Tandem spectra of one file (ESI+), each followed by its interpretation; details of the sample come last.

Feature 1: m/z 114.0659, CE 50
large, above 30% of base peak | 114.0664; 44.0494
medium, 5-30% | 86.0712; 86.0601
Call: Ion C4H8N3O+, likely [M+H]+ of C4H7N3O; structure open. Retention 15.4 min.
Candidates for C4H7N3O [M+H]+, with the chance of each: Creatinine, CN1CC(=O)NC1=N (36%); other (64%)
Assigned peaks: 114.0664 C4H8N3O+ precursor; 86.0712 C3H8N3+ (loss of CO); 44.0494 C2H6N+ (loss of C2H2N2O)

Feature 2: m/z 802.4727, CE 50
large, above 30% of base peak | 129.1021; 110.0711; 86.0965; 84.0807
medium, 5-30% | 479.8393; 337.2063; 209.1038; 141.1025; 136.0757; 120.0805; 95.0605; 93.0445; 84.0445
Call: Small ions: 141.1025 C7H13N2O+, 136.0757 C8H10NO+, 129.1021 C6H13N2O+, 120.0805 C8H10N+, 110.0711 C5H8N3+, 95.0605 C5H7N2+, 93.0445 C5H5N2+, 86.0965 C5H12N+, 84.0807 C5H10N+, 84.0445 C4H6NO+. Often a marker: 120.0805 (phenylalanine immonium), 110.0711 (histidine immonium), 86.0965 (leucine or isoleucine immonium); isomers are possible. Formula: undetermined. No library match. Retention 15.4 min.

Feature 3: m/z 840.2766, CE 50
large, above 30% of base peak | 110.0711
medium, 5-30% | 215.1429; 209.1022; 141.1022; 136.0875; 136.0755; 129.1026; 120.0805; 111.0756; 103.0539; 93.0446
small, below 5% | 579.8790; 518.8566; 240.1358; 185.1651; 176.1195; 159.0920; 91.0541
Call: Small ions: 141.1022 C7H13N2O+, 136.0755 C8H10NO+, 120.0805 C8H10N+, 110.0711 C5H8N3+, 103.0539 C8H7+, 93.0446 C5H5N2+. Often a marker: 120.0805 (phenylalanine immonium), 110.0711 (histidine immonium); isomers are possible. Formula: undetermined. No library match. The spectrum may be mixed. Retention 15.4 min.

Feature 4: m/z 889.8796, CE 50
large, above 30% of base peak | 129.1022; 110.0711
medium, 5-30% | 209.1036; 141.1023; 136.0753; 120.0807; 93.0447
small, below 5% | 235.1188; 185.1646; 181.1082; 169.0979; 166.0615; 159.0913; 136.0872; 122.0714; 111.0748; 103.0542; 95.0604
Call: Small ions: 141.1023 C7H13N2O+, 136.0753 C8H10NO+, 129.1022 C6H13N2O+, 120.0807 C8H10N+, 110.0711 C5H8N3+, 93.0447 C5H5N2+. Often a marker: 120.0807 (phenylalanine immonium), 110.0711 (histidine immonium); isomers are possible. Formula: undetermined. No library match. Retention 15.4 min.

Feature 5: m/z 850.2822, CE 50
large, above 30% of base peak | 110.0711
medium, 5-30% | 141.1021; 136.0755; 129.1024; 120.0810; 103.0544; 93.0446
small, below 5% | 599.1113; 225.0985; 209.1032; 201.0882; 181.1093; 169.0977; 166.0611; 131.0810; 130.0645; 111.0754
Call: Small ions: 141.1021 C7H13N2O+, 136.0755 C8H10NO+, 129.1024 C6H13N2O+, 120.0810 C8H10N+, 110.0711 C5H8N3+, 103.0544 C8H7+, 93.0446 C5H5N2+. Often a marker: 120.0810 (phenylalanine immonium), 110.0711 (histidine immonium); isomers are possible. Formula: undetermined. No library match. The spectrum may be mixed. Retention 15.4 min.

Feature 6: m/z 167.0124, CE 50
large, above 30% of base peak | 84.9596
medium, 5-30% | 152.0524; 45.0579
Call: Probably not a sample metabolite as such: calcium adduct ion, CaC5H7N2O2+. This scan alone may not settle the call. Retention 15.4 min.

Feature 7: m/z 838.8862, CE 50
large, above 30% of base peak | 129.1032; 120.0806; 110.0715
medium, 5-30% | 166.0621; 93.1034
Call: Small ions: 120.0806 C8H10N+, 110.0715 C5H8N3+. Often a marker: 120.0806 (phenylalanine immonium), 110.0715 (histidine immonium); isomers are possible. Formula: undetermined. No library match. The spectrum may be mixed. Retention 15.4 min.

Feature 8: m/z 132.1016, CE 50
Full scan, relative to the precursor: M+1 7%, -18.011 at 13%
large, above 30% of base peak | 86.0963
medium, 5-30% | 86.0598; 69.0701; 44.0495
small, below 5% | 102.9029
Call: Likely Leucine, CC(C)CC(N)C(=O)O or a close isomer (C6H13NO2, [M+H]+). Retention 15.4 min.
Candidates for C6H13NO2 [M+H]+, with the chance of each: Leucine, CC(C)CC(N)C(=O)O (82%); other (18%)
Assigned peaks: 86.0963 C5H12N+ (loss of CH2O2); 86.0598 C4H8NO+ (loss of C2H6O); 69.0701 C5H9+ (loss of CH5NO2); 44.0495 C2H6N+ (loss of C4H8O2)

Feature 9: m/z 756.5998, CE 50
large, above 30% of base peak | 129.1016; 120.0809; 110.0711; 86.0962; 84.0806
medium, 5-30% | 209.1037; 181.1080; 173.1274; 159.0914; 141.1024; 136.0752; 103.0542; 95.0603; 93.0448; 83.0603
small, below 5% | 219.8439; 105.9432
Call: Small ions: 159.0914 C10H11N2+, 141.1024 C7H13N2O+, 136.0752 C8H10NO+, 120.0809 C8H10N+, 110.0711 C5H8N3+, 103.0542 C8H7+, 95.0603 C5H7N2+, 93.0448 C5H5N2+, 86.0962 C5H12N+, 84.0806 C5H10N+, 83.0603 C4H7N2+. Often a marker: 120.0809 (phenylalanine immonium), 110.0711 (histidine immonium), 86.0962 (leucine or isoleucine immonium); isomers are possible. Formula: undetermined. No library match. The spectrum may be mixed. Retention 15.4 min.

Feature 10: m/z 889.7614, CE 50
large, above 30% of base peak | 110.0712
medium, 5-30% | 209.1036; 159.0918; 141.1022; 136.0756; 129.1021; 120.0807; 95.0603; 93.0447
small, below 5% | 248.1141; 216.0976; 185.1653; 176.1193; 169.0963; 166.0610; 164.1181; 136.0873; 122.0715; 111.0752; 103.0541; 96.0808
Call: Small ions: 159.0918 C10H11N2+, 141.1022 C7H13N2O+, 136.0756 C8H10NO+, 129.1021 C6H13N2O+, 120.0807 C8H10N+, 110.0712 C5H8N3+, 95.0603 C5H7N2+, 93.0447 C5H5N2+. Often a marker: 120.0807 (phenylalanine immonium), 110.0712 (histidine immonium); isomers are possible. Formula: undetermined. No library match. The spectrum may be mixed. Retention 15.4 min.

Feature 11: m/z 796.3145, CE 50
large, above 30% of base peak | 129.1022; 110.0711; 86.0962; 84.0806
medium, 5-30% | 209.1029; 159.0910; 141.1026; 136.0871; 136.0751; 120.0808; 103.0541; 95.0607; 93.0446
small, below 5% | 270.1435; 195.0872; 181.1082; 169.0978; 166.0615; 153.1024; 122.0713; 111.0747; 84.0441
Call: Small ions: 136.0871 C7H10N3+, 136.0751 C8H10NO+, 129.1022 C6H13N2O+, 120.0808 C8H10N+, 110.0711 C5H8N3+, 103.0541 C8H7+, 95.0607 C5H7N2+, 93.0446 C5H5N2+, 86.0962 C5H12N+, 84.0806 C5H10N+. Often a marker: 120.0808 (phenylalanine immonium), 110.0711 (histidine immonium), 86.0962 (leucine or isoleucine immonium); isomers are possible. Formula: undetermined. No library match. The spectrum may be mixed. Retention 15.4 min.

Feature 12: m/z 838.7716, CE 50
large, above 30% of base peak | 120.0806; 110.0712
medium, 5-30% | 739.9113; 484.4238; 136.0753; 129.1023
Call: Small ions: 136.0753 C8H10NO+, 129.1023 C6H13N2O+, 120.0806 C8H10N+, 110.0712 C5H8N3+. Often a marker: 136.0753 (tyrosine immonium), 120.0806 (phenylalanine immonium), 110.0712 (histidine immonium); isomers are possible. Formula: undetermined. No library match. The spectrum may be mixed. Retention 15.4 min.

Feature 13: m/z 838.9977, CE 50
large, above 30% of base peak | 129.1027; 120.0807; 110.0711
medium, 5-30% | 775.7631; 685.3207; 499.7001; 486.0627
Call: Small ions: 120.0807 C8H10N+, 110.0711 C5H8N3+. Often a marker: 120.0807 (phenylalanine immonium), 110.0711 (histidine immonium); isomers are possible. Formula: undetermined. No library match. The spectrum may be mixed. Retention 15.4 min.

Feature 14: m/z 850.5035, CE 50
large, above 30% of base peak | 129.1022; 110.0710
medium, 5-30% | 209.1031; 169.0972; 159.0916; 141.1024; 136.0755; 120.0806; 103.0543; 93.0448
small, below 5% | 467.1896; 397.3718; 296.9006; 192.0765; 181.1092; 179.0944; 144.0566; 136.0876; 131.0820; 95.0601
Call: Small ions: 169.0972 C8H13N2O2+, 159.0916 C10H11N2+, 141.1024 C7H13N2O+, 136.0755 C8H10NO+, 129.1022 C6H13N2O+, 120.0806 C8H10N+, 110.0710 C5H8N3+, 103.0543 C8H7+, 93.0448 C5H5N2+. Often a marker: 120.0806 (phenylalanine immonium), 110.0710 (histidine immonium); isomers are possible. Formula: undetermined. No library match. The spectrum may be mixed. Retention 15.4 min.

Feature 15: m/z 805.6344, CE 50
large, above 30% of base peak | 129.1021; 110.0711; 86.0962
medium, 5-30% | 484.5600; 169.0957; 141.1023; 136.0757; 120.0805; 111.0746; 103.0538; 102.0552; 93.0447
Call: Small ions: 141.1023 C7H13N2O+, 136.0757 C8H10NO+, 129.1021 C6H13N2O+, 120.0805 C8H10N+, 110.0711 C5H8N3+, 103.0538 C8H7+, 102.0552 C4H8NO2+, 93.0447 C5H5N2+, 86.0962 C5H12N+. Often a marker: 120.0805 (phenylalanine immonium), 110.0711 (histidine immonium), 86.0962 (leucine or isoleucine immonium); isomers are possible. Formula: undetermined. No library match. The spectrum may be mixed. Retention 15.4 min.

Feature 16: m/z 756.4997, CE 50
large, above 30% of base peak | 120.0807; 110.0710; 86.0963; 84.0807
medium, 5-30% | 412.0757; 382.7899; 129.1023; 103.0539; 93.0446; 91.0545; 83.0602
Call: Formula candidates: C39H70N3O11+ (95% of fragment height). Assuming C39H70N3O11+: fragments: 129.1023 C6H13N2O+, 120.0807 C8H10N+, 110.0710 C5H8N3+, 103.0539 C8H7+, 93.0446 C5H5N2+, 91.0545 C7H7+, 86.0963 C5H12N+, 84.0807 C5H10N+, 83.0602 C4H7N2+. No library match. Retention 15.4 min.

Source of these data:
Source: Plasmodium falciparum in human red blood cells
Instrument: Thermo Orbitrap Exploris 240
Sample metadata: strain: PfD7-GFP; health: infected; treatment: vehicle (DMSO); material: red blood cells; time: 8 h; chromatography: HILIC; Atlantis Premier BEH Z-HILIC (100 x 2.1mm, 1.7um)
Study: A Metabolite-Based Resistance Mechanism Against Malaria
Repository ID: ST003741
